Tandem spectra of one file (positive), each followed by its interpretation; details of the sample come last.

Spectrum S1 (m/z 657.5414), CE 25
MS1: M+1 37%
339.288[1] <C19H40NaO3+>
353.304[1] <C20H42NaO3+>
361.270[1]
440.381[1]
657.540[100] <C40H74NaO5+ precursor>
Interpretation: Best ion formula, uncertain: C40H74NaO5+. It comes off at 13.3 min.

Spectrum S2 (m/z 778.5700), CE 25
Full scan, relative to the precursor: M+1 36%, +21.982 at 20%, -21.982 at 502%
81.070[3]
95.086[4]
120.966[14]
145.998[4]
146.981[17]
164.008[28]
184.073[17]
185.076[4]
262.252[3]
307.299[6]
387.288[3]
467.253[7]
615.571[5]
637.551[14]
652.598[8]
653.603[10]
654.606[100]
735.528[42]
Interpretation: Best ion formula, uncertain: C43H82NNaO7P+. It comes off at 13.0 min.

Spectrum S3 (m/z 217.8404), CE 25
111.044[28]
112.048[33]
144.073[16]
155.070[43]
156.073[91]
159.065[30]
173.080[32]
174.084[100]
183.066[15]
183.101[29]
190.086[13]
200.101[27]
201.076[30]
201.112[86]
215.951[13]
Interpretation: Unknown. It comes off at 11.7 min.

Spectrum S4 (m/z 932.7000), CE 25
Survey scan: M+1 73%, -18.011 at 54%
86.097[5] <C5H12N+>
184.073[17] <C9H12O4+•>
236.237[29] <C16H30N+>
238.252[7] <C16H32N+>
250.252[100] <C17H32N+>
254.247[5]
264.268[46] <C18H34N+>
268.262[10]
282.279[5] <C18H36NO+>
301.000[34]
302.003[7]
326.009[6]
343.047[9]
560.575[6] <C38H74NO+>
572.574[21]
590.586[71] <C39H76NO2+>
752.648[4]
914.690[17]
Interpretation: Tentatively the lipid Hex2Cer 39:1;O2 (C51H97NO13, [M+H]+). It comes off at 12.2 min.

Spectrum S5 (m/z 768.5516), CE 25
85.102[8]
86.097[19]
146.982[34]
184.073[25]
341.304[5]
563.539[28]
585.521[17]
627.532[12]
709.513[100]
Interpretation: Best ion formula, uncertain: C43H79NO8P+. The spectrum may be mixed. It comes off at 11.4 min.

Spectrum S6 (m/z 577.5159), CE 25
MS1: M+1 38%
81.070[1] <C6H9+>
83.086[1] <C6H11+>
95.086[1] <C7H11+>
109.101[1] <C8H13+>
577.515[100] <C35H70NaO4+ precursor>
Interpretation: Best ion formula, uncertain: C35H70NaO4+. It comes off at 13.7 min.

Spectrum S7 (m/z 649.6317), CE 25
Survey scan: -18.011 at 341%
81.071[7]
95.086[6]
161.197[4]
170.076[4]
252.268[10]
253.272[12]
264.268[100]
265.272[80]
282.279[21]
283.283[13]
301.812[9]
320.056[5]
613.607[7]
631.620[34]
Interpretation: Ion formula C42H82NO3+; adduct and structure open. The selected precursor is its M+1 isotope peak. It comes off at 12.7 min.

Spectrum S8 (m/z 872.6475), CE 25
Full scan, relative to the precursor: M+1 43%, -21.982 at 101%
86.097[5] <C5H12N+>
184.073[100]
Interpretation: Best ion formula, uncertain: C50H92NNaO7P+. Another ion of the same compound would help confirm this. It comes off at 11.9 min.

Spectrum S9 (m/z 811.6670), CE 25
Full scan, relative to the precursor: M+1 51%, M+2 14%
86.097[4]
184.073[100] <C5H15NO4P+>
Interpretation: Likely the lipid SM 42:3;O2 (C47H91N2O6P, [M+H]+). It comes off at 11.8 min.

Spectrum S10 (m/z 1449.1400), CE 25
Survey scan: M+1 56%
184.073[100] <C5H15NO4P+>
185.076[7]
746.613[11]
747.617[11]
Interpretation: Likely the lipid PC O-32:2 (C40H78NO7P, [2M+NH4]+). Another ion of the same compound would help confirm this. It comes off at 11.4 min.

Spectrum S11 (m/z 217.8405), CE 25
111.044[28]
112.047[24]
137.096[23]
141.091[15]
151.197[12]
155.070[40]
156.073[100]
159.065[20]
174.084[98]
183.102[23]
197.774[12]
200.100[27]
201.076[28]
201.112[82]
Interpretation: No confident match or formula. It comes off at 12.7 min.

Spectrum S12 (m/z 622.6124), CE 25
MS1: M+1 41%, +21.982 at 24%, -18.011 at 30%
81.070[3]
95.086[5] <C7H11+>
238.252[4]
250.253[7] <C17H32N+>
256.263[13] <C16H34NO+>
264.268[11] <C18H34N+>
266.284[5] <C18H36N+>
268.263[9] <C17H34NO+>
274.273[8] <C16H36NO2+>
282.279[16] <C18H36NO+>
284.294[10] <C18H38NO+>
286.273[7] <C17H36NO2+>
300.289[8] <C18H38NO2+>
302.305[5] <C18H40NO2+>
340.357[7] <C22H46NO+>
586.590[10]
604.602[100] <C40H78NO2+ (H2O lost)>
622.613[54] <C40H80NO3+ precursor>
Interpretation: Ion C40H80NO3+, likely [M+H]+ of C40H79NO3; structure open. Likely class: Sphingolipids. It comes off at 13.6 min.

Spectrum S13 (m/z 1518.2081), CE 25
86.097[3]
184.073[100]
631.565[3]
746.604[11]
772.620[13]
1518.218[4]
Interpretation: Likely the lipid PC O-34:0 (C42H86NO7P, [2M+Na]+). Another ion of the same compound would help confirm this. It comes off at 12.2 min.

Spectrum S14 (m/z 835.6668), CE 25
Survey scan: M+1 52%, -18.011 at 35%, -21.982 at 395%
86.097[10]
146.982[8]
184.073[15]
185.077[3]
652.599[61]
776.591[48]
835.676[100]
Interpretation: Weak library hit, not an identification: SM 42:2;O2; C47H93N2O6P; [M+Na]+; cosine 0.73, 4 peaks. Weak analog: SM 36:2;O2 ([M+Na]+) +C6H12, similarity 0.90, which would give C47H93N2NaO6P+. By mass alone: 86.097 C5H12N+. It comes off at 13.4 min.

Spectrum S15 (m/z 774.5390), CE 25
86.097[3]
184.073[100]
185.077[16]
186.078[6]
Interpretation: Best ion formula, uncertain: C43H78NNaO7P+. Another ion of the same compound would help confirm this. The spectrum may be mixed. It comes off at 11.5 min.

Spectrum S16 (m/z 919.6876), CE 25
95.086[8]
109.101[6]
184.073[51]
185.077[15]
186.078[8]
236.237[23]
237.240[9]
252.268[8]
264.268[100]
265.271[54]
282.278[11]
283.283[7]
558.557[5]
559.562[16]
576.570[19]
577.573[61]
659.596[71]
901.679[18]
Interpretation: Neutral losses: H2O to 901.679. By mass alone: 109.101 C8H13+, 95.086 C7H11+. It comes off at 11.6 min.

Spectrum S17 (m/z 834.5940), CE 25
86.097[4] <C5H12N+>
184.073[100]
651.531[4]
Interpretation: Best ion formula, uncertain: C46H86NNaO8P+. Another ion of the same compound would help confirm this. The spectrum may be mixed. It comes off at 11.5 min.

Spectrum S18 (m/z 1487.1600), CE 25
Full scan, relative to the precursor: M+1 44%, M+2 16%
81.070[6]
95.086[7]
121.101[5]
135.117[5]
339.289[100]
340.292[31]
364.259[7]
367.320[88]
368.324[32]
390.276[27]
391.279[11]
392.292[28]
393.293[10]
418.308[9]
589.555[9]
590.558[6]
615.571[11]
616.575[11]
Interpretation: By mass alone: 135.117 C10H15+, 121.101 C9H13+, 95.086 C7H11+, 81.070 C6H9+. It comes off at 12.6 min.

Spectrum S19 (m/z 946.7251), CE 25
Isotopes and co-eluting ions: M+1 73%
86.097[4]
184.073[100] <C5H15NO4P+>
946.724[7] <C56H101NO8P+ precursor>
Interpretation: Ion C56H101NO8P+, likely [M+H]+ of C56H100NO8P; structure open. It comes off at 13.7 min.

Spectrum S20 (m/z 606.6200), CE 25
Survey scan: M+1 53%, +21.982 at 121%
81.070[1] <C6H9+>
83.086[1] <C6H11+>
95.086[2] <C7H11+>
97.101[1] <C7H13+>
109.101[1] <C8H13+>
123.117[1] <C9H15+>
266.284[4] <C18H36N+>
284.294[7] <C18H38NO+>
340.357[10] <C22H46NO+>
439.202[1]
495.266[2]
551.326[1]
588.606[3] <C40H78NO+ (H2O lost)>
606.618[100] <C40H80NO2+ precursor>
Interpretation: Likely the lipid Cer 40:0;O2 (C40H81NO3, [M+H-H2O]+). It comes off at 13.5 min.

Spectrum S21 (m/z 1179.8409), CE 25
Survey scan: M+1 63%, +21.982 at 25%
126.055[13] <C6H8NO2+>
138.055[10] <C7H8NO2+>
144.065[11] <C6H10NO3+>
168.065[7] <C8H10NO3+>
186.076[40] <C8H12NO4+>
204.086[100] <C8H14NO5+>
266.284[5] <C18H36N+>
284.294[14] <C18H38NO+>
302.304[5]
366.142[6]
368.385[4]
634.648[95]
652.660[44]
997.733[4]
Interpretation: Ion C62H119N2O18+, likely [M+H]+ of C62H118N2O18; structure open. It comes off at 13.7 min.
Chance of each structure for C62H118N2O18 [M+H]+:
  GA2 d20:0/22:0, CCCCCCCCCCCCCCCCCCCCCC(=O)NC(COC1OC(CO)C(OC2OC(CO)C(OC3OC(CO)C(O)C(O)C3NC(C)=O)C(O)C2O)C(O)C1O)C(O)CCCCCCCCCCCCCCCCC: 0.19
  GA2 d18:0/24:0, CCCCCCCCCCCCCCCCCCCCCCCC(=O)NC(COC1OC(CO)C(OC2OC(CO)C(OC3OC(CO)C(O)C(O)C3NC(C)=O)C(O)C2O)C(O)C1O)C(O)CCCCCCCCCCCCCCC: 0.16
  something else: 0.65

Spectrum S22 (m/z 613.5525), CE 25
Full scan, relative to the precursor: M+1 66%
79.055[26] <C6H7+>
81.070[68] <C6H9+>
83.086[38] <C6H11+>
85.102[16] <C6H13+>
93.070[45] <C7H9+>
95.086[74] <C7H11+>
97.065[37] <C6H9O+>
97.101[33] <C7H13+>
107.086[39] <C8H11+>
109.101[43] <C8H13+>
121.101[53] <C9H13+>
123.117[19] <C9H15+>
135.117[40] <C10H15+>
149.132[17] <C11H17+>
264.269[19]
279.268[26] <C19H35O+>
307.299[100] <C21H39O+>
613.548[46]
Interpretation: Best ion formula, uncertain: C41H73O3+. Another ion of the same compound would help confirm this. It comes off at 12.0 min.

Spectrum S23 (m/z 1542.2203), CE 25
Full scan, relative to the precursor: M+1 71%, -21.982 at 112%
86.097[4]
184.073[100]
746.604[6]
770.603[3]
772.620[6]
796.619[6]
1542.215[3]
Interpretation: Tentatively the lipid PC O-35:1 (C43H86NO7P, [2M+Na]+). Another ion of the same compound would help confirm this. It comes off at 11.4 min.

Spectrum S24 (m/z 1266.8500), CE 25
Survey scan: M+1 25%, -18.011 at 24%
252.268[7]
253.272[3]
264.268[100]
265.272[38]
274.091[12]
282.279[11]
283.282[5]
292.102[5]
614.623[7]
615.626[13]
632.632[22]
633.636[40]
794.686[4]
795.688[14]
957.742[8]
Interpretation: [M+H]+ of C65H120N2O21; a weak lead is GM3 d18:1/24:0, CCCCCCCCCCCCCC=CC(O)C(COC1OC(CO)C(OC2OC(CO)C(O)C(OC3(C(=O)O)CC(O)C(NC(C)=O)C(C(O)C(O)CO)O3)C2O)C(O)C1O)NC(=O)CCCCCCCCCCCCCCCCCCCCCCC or something close to it. Likely class: Sphingolipids. The selected precursor is its M+1 isotope peak. It comes off at 12.1 min.

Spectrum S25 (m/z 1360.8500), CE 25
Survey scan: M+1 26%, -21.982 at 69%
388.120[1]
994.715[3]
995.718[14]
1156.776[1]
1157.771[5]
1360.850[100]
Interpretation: Best ion formula, uncertain: C68H124N2NaO23+. The selected precursor is its M+1 isotope peak. It comes off at 12.0 min.

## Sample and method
Sample origin: Homo sapiens
Mass spectrometer: ABI Sciex 6600 TripleTOF
Genotype: circLARP2 knockout
Material: Cultured cells
Strain: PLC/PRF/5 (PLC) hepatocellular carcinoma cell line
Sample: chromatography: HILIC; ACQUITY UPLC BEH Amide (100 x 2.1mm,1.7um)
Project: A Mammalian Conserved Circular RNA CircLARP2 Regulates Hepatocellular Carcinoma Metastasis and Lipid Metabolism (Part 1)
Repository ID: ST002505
